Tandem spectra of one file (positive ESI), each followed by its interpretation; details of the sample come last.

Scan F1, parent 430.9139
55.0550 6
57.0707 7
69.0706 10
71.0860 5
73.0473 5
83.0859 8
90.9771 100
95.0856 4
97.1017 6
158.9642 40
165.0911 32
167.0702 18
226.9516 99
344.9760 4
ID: Reads as inorganic or metal-containing ion. Estimated probability 0.80. The spectrum may be mixed. tR 472 s. Energy setting: 40.

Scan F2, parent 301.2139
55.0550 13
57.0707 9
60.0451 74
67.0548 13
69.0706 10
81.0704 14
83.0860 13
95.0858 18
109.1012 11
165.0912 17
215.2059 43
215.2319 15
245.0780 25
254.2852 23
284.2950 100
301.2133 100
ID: Composition C18H30NaO2+; not identified further. This ion alone may not settle the call. The spectrum may be mixed. tR 472 s. Energy setting: 40.

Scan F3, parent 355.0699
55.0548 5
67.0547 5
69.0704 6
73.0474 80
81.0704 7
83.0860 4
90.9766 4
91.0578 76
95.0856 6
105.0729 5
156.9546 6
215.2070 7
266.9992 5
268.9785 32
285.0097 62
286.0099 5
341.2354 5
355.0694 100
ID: Reads as metal adduct ion. Estimated probability 0.97. tR 472 s. Energy setting: 40.

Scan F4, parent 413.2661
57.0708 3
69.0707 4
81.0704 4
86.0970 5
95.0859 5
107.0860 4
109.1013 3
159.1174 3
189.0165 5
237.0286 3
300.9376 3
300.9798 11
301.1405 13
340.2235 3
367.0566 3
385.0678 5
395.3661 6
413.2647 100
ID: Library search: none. No confident formula. Small ions: 159.1174 C12H15+, 109.1013 C8H13+, 107.0860 C8H11+, 95.0859 C7H11+, 86.0970 C5H12N+, 81.0704 C6H9+, 69.0707 C5H9+, 57.0708 C4H9+. Commonly read as 86.0970 (leucine or isoleucine immonium), though other structures fit. The spectrum may be mixed. tR 470 s. Energy setting: 40.

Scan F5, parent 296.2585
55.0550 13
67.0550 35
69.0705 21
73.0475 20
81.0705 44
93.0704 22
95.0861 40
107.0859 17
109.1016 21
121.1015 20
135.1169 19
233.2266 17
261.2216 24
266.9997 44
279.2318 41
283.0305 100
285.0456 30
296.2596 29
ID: Tentative composition C18H34NO2+. This scan alone may not settle the call. Estimated probability 0.84. tR 472 s. Energy setting: 40.
Annotated peaks: m/z 296.2596 C18H34NO2+ (precursor) | m/z 279.2318 C18H31O2+ (loss of NH3) | m/z 261.2216 C18H29O+ (loss of H2O + NH3) | m/z 233.2266 C17H29+ (loss of CH5NO2) | m/z 135.1169 C10H15+ | m/z 121.1015 C9H13+ | m/z 109.1016 C8H13+ | m/z 107.0859 C8H11+ | m/z 95.0861 C7H11+ | m/z 93.0704 C7H9+ | m/z 81.0705 C6H9+ | m/z 69.0705 C5H9+ | m/z 67.0550 C5H7+ | m/z 55.0550 C4H7+

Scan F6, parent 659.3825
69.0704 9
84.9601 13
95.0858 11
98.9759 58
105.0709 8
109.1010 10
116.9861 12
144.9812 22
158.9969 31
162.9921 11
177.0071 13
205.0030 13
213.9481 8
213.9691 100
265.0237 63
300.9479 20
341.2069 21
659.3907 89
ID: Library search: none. No confident formula. Small ions: 109.1010 C8H13+, 105.0709 C8H9+, 95.0858 C7H11+, 69.0704 C5H9+. tR 472 s. Energy setting: 40.

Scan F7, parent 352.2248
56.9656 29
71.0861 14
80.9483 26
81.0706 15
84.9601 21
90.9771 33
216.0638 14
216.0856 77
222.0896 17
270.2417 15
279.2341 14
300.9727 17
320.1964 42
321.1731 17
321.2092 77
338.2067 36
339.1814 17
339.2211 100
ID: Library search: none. No confident formula. Small ions: 81.0706 C6H9+, 71.0861 C5H11+. The spectrum may be mixed. tR 472 s. Energy setting: 40.

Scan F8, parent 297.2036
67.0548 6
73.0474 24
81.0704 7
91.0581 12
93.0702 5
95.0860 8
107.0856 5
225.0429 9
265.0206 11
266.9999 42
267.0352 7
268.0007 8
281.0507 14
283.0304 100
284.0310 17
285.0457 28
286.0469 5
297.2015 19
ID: C15H30NaO4+; most likely C15H30O4 as [M+Na]+. No structure assigned. Some main peaks are unassigned, so the spectrum may be mixed. The spectrum may be mixed. tR 473 s. Energy setting: 40.

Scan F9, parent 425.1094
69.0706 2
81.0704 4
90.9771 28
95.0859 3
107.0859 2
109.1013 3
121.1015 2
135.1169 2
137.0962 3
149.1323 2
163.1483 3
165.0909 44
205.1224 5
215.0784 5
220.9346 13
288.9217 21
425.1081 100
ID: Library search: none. No confident formula. Small ions: 163.1483 C12H19+, 121.1015 C9H13+, 109.1013 C8H13+, 107.0859 C8H11+, 95.0859 C7H11+, 81.0704 C6H9+. tR 471 s. Energy setting: 40.

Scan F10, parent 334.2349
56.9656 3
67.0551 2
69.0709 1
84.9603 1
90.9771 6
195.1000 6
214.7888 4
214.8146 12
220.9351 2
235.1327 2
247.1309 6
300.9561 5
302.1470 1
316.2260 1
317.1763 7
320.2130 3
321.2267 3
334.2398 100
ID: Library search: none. No confident formula. Small ions: 67.0551 C5H7+. The spectrum may be mixed. tR 470 s. Energy setting: 40.

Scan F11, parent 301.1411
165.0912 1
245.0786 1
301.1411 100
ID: C16H22NaO4+; most likely C16H22O4 as [M+Na]+. No structure assigned. This scan alone may not settle the call. Estimated probability 0.72. tR 471 s. Energy setting: 40.
Annotated peaks: m/z 301.1411 C16H22NaO4+ (precursor) | m/z 245.0786 C12H14NaO4+ (loss of C4H8) | m/z 165.0912 C10H13O2+

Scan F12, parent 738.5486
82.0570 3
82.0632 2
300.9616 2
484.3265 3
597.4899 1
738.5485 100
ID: Tentative composition C40H77NNaO9+. This ion alone may not settle the call. Estimated probability 0.73. tR 473 s. Energy setting: 40.
Annotated peaks: m/z 738.5485 C40H77NNaO9+ (precursor) | m/z 597.4899 C39H65O4+ | m/z 82.0632 C3H9NNa+

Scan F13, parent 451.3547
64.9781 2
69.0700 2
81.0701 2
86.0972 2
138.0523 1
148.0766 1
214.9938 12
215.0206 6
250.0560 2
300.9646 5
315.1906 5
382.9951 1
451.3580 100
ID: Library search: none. No confident formula. Small ions: 86.0972 C5H12N+, 81.0701 C6H9+, 69.0700 C5H9+. Commonly read as 86.0972 (leucine or isoleucine immonium), though other structures fit. tR 470 s. Energy setting: 40.

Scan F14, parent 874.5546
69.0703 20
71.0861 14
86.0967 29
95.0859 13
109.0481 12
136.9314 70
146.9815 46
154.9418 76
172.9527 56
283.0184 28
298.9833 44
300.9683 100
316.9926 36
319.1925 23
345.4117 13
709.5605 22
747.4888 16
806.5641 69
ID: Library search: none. No confident formula. Small ions: 95.0859 C7H11+, 86.0967 C5H12N+, 71.0861 C5H11+, 69.0703 C5H9+. tR 470 s. Energy setting: 40.

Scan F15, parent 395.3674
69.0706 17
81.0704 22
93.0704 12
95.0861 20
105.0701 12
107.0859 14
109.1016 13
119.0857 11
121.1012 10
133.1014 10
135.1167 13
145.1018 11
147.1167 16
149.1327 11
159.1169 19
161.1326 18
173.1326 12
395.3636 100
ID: C29H47+; most likely C29H50O2 as [M+H-2H2O]+. No structure assigned. Likely class: Steroids and steroid derivatives. Estimated probability 0.85. The spectrum may be mixed. tR 471 s. Energy setting: 40.
Annotated peaks: m/z 395.3636 C29H47+ (precursor) | m/z 173.1326 C13H17+ | m/z 161.1326 C12H17+ | m/z 159.1169 C12H15+ | m/z 149.1327 C11H17+ | m/z 147.1167 C11H15+ | m/z 145.1018 C11H13+ | m/z 135.1167 C10H15+ | m/z 133.1014 C10H13+ | m/z 121.1012 C9H13+ | m/z 119.0857 C9H11+ | m/z 109.1016 C8H13+ | m/z 107.0859 C8H11+ | m/z 105.0701 C8H9+ | m/z 95.0861 C7H11+ | m/z 93.0704 C7H9+ | m/z 81.0704 C6H9+ | m/z 69.0706 C5H9+

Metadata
Organism: Triticum aestivum
MS platform: Thermo Q Exactive HF-X Orbitrap
Material: grain
Extract: 80% methanol
Strain: Zhengmai 7698
Method: positive polarity, C18
Sample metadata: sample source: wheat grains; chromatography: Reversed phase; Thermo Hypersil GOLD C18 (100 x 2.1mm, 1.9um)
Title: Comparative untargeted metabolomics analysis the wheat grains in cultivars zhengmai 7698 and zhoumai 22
